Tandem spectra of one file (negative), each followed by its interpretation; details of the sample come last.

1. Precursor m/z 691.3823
peaks = [(78.958, 43), (83.049, 8), (96.968, 5), (152.995, 57), (163.112, 7, "C11H15O-"), (165.128, 4, "C11H17O-"), (171.006, 7, "C3H8O6P-"), (209.118, 93, "C12H17O3-"), (210.121, 5), (227.032, 3), (227.128, 13), (245.043, 2), (253.217, 24, "C16H29O2-"), (277.217, 2), (363.121, 9, "C15H24O8P-"), (437.159, 8, "C18H30O10P-"), (455.168, 100, "C18H32O11P-"), (456.173, 10), (691.382, 73, "C34H60O12P- precursor")]
Call: Tentative composition C34H60O12P-. CE 27.5.

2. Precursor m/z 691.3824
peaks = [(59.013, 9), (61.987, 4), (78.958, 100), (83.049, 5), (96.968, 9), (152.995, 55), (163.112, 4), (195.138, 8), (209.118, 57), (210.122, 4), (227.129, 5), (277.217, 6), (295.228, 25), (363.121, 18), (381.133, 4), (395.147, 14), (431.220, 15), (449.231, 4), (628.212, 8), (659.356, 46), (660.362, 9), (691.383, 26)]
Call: The ion is C34H60O12P-. CE 27.5.

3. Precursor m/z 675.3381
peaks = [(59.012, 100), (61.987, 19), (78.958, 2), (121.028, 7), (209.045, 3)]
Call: Tentative composition C36H51O12-. CE 27.5.

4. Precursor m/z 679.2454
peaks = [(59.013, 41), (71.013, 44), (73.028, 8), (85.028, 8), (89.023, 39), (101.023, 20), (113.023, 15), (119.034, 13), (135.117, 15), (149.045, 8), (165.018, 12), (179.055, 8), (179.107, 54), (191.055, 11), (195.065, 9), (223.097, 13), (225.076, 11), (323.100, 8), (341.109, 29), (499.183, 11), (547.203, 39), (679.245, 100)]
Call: Losses from the precursor: C5H8O4 to 547.203, C6H12O6 to 499.183. CE 27.5.

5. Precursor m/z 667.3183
peaks = [(57.033, 3), (59.013, 26), (71.013, 19), (73.028, 4), (85.028, 7), (87.008, 4), (89.023, 6), (101.023, 8), (113.024, 5), (149.044, 5), (191.055, 3), (269.211, 3), (287.223, 30, "C16H31O4-"), (431.265, 11, "C22H39O8-"), (449.276, 34, "C22H41O9-"), (450.278, 5), (491.286, 100, "C24H43O10-"), (492.290, 13), (519.318, 7, "C26H47O10-"), (535.311, 3), (623.328, 23, "C29H51O14- (loss of CO2)"), (624.332, 4)]
Call: C30H51O16-; most likely C30H52O16 as [M-H]-. No structure assigned. CE 27.5.

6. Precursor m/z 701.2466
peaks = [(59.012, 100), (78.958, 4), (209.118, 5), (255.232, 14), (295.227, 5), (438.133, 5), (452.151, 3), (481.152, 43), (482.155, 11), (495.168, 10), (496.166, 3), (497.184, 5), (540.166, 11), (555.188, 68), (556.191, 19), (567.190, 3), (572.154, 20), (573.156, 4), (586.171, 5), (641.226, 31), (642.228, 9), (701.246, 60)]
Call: Losses from the precursor: C2H4O2 to 641.226, C6H10O4 to 555.188. CE 27.5.

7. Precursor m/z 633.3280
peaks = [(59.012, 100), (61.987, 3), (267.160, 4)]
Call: The ion is C34H49O11-. CE 27.5.

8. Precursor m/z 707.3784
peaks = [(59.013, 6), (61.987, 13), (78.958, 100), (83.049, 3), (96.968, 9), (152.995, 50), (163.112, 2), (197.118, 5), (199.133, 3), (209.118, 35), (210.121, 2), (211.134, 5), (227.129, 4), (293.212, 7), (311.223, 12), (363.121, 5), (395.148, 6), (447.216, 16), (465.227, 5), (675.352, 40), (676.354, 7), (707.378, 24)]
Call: The ion is C34H60O13P-. CE 27.5.

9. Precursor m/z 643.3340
peaks = [(59.013, 8), (71.013, 7), (83.049, 5), (89.023, 4), (101.023, 4), (113.023, 2), (161.024, 2), (163.112, 4, "C11H15O-"), (165.128, 2), (169.123, 7, "C10H17O2-"), (171.102, 3), (191.056, 3), (197.118, 100, "C11H17O3-"), (198.121, 5), (209.118, 92, "C12H17O3-"), (210.121, 6), (227.129, 16, "C12H19O4-"), (235.082, 3), (253.093, 9, "C9H17O8-"), (433.209, 3)]
Call: C32H51O13-; most likely C32H52O13 as [M-H]-. No structure assigned. CE 27.5.

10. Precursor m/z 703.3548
peaks = [(59.013, 18), (71.012, 15), (83.049, 8), (89.023, 6), (101.023, 6), (109.065, 19), (133.028, 10), (135.044, 8), (161.024, 24), (163.112, 19), (179.034, 12), (207.102, 55, "C12H15O3-"), (209.118, 100, "C12H17O3-"), (210.121, 7), (225.113, 31, "C12H17O4-"), (227.129, 15, "C12H19O4-"), (253.093, 11, "C9H17O8-"), (461.204, 10, "C21H33O11-"), (635.307, 12, "C33H47O12- (loss of CH8O3)"), (653.317, 11, "C33H49O13- (loss of CH6O2)"), (671.329, 19, "C33H51O14- (loss of CH4O)"), (687.293, 9)]
Call: Tentative composition C34H55O15-. CE 27.5.

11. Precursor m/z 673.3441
peaks = [(59.013, 2), (83.049, 4), (163.112, 4), (165.128, 2), (171.102, 2), (209.118, 100, "C12H17O3-"), (210.121, 7), (227.128, 14, "C12H19O4-"), (253.093, 6, "C9H17O8-")]
Call: Likely the lipid MGDG 24:4;O4 (C33H54O14, [M-H]-). CE 27.5.

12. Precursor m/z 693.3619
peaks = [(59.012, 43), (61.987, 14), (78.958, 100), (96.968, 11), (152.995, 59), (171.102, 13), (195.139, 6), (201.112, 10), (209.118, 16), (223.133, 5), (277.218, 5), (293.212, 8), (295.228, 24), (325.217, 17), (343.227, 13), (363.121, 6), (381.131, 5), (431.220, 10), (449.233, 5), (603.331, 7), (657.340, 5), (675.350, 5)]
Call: Tentative composition C33H58O13P-. CE 27.5.

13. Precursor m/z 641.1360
peaks = [(105.033, 18), (109.028, 9), (133.028, 100), (135.044, 48), (149.045, 10, "C5H9O5-"), (151.003, 21), (161.023, 17), (177.018, 81), (178.998, 23), (179.034, 62, "C9H7O4-"), (191.055, 14, "C7H11O6-"), (243.029, 14, "C13H7O5-"), (259.025, 12, "C13H7O6-"), (271.025, 31), (287.020, 34), (299.020, 13), (301.035, 10, "C15H9O7-"), (315.015, 77), (316.018, 10), (332.017, 9), (623.123, 12), (641.145, 32)]
Call: Tentative composition C27H29O18-. CE 27.5.

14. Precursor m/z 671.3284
peaks = [(59.012, 11), (71.012, 5), (83.049, 8), (89.023, 5), (97.028, 5), (101.023, 6), (109.065, 26), (135.080, 5), (163.112, 19), (171.102, 5), (207.102, 67, "C12H15O3-"), (209.118, 100, "C12H17O3-"), (210.121, 6), (225.113, 30, "C12H17O4-"), (227.128, 13, "C12H19O4-"), (253.093, 10, "C9H17O8-"), (399.217, 6, "C24H31O5-"), (417.227, 6), (461.203, 10, "C21H33O11-"), (635.308, 9, "C33H47O12- (loss of 2 H2O)"), (653.317, 14, "C33H49O13- (loss of H2O)"), (671.327, 25, "C33H51O14- precursor")]
Call: C33H51O14-; most likely C33H52O14 as [M-H]-. No structure assigned. CE 27.5.

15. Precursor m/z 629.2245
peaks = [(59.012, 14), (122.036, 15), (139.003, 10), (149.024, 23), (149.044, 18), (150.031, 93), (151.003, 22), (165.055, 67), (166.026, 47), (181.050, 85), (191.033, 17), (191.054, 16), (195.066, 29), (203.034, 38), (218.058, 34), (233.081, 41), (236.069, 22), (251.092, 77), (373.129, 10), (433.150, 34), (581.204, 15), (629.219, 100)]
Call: Small ions: 166.026 C6H4N3O3-, 150.031 C6H4N3O2-, 122.036 C5H4N3O-. CE 27.5.

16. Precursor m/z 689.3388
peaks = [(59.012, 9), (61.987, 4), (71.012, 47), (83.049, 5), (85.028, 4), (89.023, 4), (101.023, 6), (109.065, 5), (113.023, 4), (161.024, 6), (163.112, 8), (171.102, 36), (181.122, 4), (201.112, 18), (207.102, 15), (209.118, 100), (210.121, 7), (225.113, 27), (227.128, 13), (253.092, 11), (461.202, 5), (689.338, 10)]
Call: Unassigned. CE 27.5.

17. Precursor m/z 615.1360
peaks = [(59.012, 5), (61.987, 2), (71.013, 4), (96.959, 6), (101.023, 3), (133.029, 3), (135.044, 5), (151.003, 4), (161.024, 5), (171.044, 3), (179.034, 3), (191.055, 7, "C7H11O6-"), (199.039, 5, "C12H7O3-"), (227.035, 4), (243.030, 7, "C13H7O5-"), (255.029, 5), (271.025, 52), (272.029, 5), (299.020, 100), (300.026, 27), (301.034, 7), (483.187, 4)]
Call: C29H27O15-; most likely C29H28O15 as [M-H]-. No structure assigned. CE 27.5.

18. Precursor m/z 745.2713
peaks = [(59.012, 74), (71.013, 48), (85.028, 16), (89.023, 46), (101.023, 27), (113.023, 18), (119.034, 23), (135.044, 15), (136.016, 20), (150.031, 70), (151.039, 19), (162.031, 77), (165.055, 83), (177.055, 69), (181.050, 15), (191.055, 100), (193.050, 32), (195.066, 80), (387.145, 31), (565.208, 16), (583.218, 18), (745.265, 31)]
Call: Losses from the precursor: C6H10O5 to 583.218, C6H12O6 to 565.208. Small ions: 150.031 C6H4N3O2-. CE 27.5.

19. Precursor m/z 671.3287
peaks = [(59.013, 15), (71.013, 8), (83.049, 7), (89.023, 5), (97.028, 7), (101.023, 7), (109.065, 18), (135.044, 5), (161.024, 13), (163.112, 14), (179.034, 8, "C9H7O4-"), (181.122, 7), (207.102, 58, "C12H15O3-"), (209.118, 100, "C12H17O3-"), (210.121, 7), (225.113, 47, "C12H17O4-"), (227.128, 15, "C12H19O4-"), (253.093, 10, "C9H17O8-"), (461.202, 15, "C21H33O11-"), (635.308, 9, "C33H47O12- (loss of 2 H2O)"), (653.318, 16, "C33H49O13- (loss of H2O)"), (671.328, 25, "C33H51O14- precursor")]
Call: C33H51O14-; most likely C33H52O14 as [M-H]-. No structure assigned. CE 27.5.

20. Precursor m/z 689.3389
peaks = [(59.013, 11), (71.013, 42), (73.028, 5), (83.049, 6), (85.028, 5), (89.023, 6), (101.023, 7), (109.065, 6), (163.112, 8), (165.127, 5), (171.102, 35), (181.123, 5, "C11H17O2-"), (201.113, 15, "C10H17O4-"), (207.102, 16, "C12H15O3-"), (209.118, 100, "C12H17O3-"), (210.121, 8), (225.113, 28, "C12H17O4-"), (227.128, 15, "C12H19O4-"), (253.093, 10, "C9H17O8-"), (291.197, 12, "C18H27O3-"), (461.205, 5), (689.337, 16, "C33H53O15- precursor")]
Call: Tentative composition C33H53O15-. CE 27.5.

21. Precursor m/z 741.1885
peaks = [(59.012, 5), (71.013, 5), (89.023, 7), (110.000, 7), (139.003, 5), (151.003, 10), (165.990, 10), (178.998, 7), (227.035, 14, "C13H7O4-"), (243.029, 25, "C13H7O5-"), (254.021, 5), (255.030, 53), (256.034, 7), (271.025, 72), (272.032, 23), (283.025, 21), (299.019, 6), (300.027, 100, "C15H8O7-•"), (301.033, 22), (309.077, 5, "C18H13O5-"), (339.122, 5), (741.188, 100, "C32H37O20- precursor")]
Call: Tentatively CC1OC(OCC2OC(Oc3c(-c4ccc(O)c(O)c4)oc4cc(O)cc(O)c4c3=O)C(OC3OCC(O)(CO)C3O)C(O)C2O)C(O)C(O)C1O or a related isomer (C32H38O20, [M-H]-). CE 27.5.
Ranked candidates for C32H38O20 [M-H]-: CC1OC(OCC2OC(Oc3c(-c4ccc(O)c(O)c4)oc4cc(O)cc(O)c4c3=O)C(OC3OCC(O)(CO)C3O)C(O)C2O)C(O)C(O)C1O 0.20; Helicianeoide B, CC1OC(Oc2c(-c3ccc(O)c(O)c3)oc3cc(O)cc(O)c3c2=O)C(OC2OC(COC3OCC(O)C(O)C3O)C(O)C(O)C2O)C(O)C1O 0.05; quercetin 3-(2G-xylosylrutinoside), CC1OC(OCC2OC(Oc3c(-c4ccc(O)c(O)c4)oc4cc(O)cc(O)c4c3=O)C(OC3OCC(O)C(O)C3O)C(O)C2O)C(O)C(O)C1O 0.05; other 0.70

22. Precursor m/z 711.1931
peaks = [(59.013, 5), (71.013, 3), (133.028, 2), (151.003, 4), (171.044, 2), (191.056, 2), (199.039, 7), (215.034, 3), (227.034, 3), (243.029, 5, "C13H7O5-"), (255.030, 2), (271.025, 44), (272.028, 3), (299.019, 100), (300.024, 11), (301.035, 4, "C15H9O7-"), (651.395, 4), (669.407, 2)]
Call: C35H35O16-; most likely C35H36O16 as [M-H]-. No structure assigned. CE 27.5.

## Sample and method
Species named by the depositors: Liriodendron chinense
Acquired on: Q Exactive
Dataset: Reference metabolome of Liriodendron chinense, several tissues, redundant spectra removed
